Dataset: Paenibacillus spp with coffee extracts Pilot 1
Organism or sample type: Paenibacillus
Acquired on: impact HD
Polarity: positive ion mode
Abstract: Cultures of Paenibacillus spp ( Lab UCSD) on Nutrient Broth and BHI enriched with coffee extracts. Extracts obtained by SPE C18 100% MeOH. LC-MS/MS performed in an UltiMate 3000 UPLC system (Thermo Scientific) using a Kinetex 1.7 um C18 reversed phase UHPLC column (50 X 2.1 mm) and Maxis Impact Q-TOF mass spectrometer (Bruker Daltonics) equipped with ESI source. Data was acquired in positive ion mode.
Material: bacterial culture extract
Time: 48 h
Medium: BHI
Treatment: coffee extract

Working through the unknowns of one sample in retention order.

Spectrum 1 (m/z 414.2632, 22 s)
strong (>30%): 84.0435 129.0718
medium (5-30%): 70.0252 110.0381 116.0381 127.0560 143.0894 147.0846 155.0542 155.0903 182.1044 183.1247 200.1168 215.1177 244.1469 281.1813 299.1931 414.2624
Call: No confident match or formula.

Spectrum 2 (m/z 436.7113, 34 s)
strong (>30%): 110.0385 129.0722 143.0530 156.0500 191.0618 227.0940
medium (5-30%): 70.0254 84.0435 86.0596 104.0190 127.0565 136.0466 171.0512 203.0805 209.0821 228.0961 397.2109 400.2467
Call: Low-mass fragments fit 86.0596 C4H8NO+.

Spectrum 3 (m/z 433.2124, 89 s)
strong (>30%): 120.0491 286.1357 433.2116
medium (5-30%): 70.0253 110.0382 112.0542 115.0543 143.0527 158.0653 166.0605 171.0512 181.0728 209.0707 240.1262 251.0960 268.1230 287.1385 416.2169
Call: Low-mass fragments fit 115.0543 C9H7+.

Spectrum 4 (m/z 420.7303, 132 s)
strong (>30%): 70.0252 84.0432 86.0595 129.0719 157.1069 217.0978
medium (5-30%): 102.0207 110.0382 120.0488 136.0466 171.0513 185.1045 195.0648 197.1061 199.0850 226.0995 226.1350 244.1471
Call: Low-mass fragments fit 86.0595 C4H8NO+.
